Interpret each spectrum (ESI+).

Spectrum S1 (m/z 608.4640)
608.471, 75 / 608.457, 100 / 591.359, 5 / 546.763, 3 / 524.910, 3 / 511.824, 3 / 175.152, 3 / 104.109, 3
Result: Tentative composition C32H67NO7P+. RT = 7.1 min

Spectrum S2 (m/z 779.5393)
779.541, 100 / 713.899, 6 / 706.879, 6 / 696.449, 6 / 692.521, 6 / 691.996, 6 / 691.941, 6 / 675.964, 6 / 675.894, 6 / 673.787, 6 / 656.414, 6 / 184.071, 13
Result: Tentative composition C44H77NO8P+. What was isolated is the M+1 isotope of that ion. RT = 7.0 min

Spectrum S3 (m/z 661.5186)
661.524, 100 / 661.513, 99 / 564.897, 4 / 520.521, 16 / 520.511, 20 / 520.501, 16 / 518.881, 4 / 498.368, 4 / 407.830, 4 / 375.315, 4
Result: Reads as inorganic or metal-containing ion. Confidence 0.65. RT = 9.3 min

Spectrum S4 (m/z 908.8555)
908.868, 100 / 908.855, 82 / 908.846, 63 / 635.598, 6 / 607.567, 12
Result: Tentative composition C57H114NO6+. Likely class: Glycerolipids. Confidence 0.89. RT = 16.1 min.
Assigned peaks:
  m/z 908.868 C57H114NO6+ (precursor)
  m/z 908.855 C57H114NO6+ (precursor)
  m/z 635.598 C41H79O4+
  m/z 607.567 C39H75O4+

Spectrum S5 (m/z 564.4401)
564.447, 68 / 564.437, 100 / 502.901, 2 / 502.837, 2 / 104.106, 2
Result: Tentatively the lipid LPC O-22:1 (C30H62NO6P, [M+H]+). RT = 5.5 min

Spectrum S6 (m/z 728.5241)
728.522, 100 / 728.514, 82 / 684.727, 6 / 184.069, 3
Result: Tentative composition C40H75NO8P+. A better scan would help confirm this. RT = 6.9 min

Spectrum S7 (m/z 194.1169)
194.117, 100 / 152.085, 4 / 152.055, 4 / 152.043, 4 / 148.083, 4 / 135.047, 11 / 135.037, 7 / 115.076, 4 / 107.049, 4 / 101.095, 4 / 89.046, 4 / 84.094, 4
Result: Tentative composition C11H16NO2+. A better scan would help confirm this. RT = 18.1 min

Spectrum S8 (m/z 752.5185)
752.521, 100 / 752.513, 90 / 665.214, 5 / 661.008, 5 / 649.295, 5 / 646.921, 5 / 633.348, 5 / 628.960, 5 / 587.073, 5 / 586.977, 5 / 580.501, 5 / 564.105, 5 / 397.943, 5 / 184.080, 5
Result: Tentative composition C42H75NO8P+. A better scan would help confirm this. RT = 6.9 min

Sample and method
Sample origin: Homo sapiens
Preparation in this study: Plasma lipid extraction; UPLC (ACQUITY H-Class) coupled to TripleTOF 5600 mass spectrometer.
Material: plasma
Study: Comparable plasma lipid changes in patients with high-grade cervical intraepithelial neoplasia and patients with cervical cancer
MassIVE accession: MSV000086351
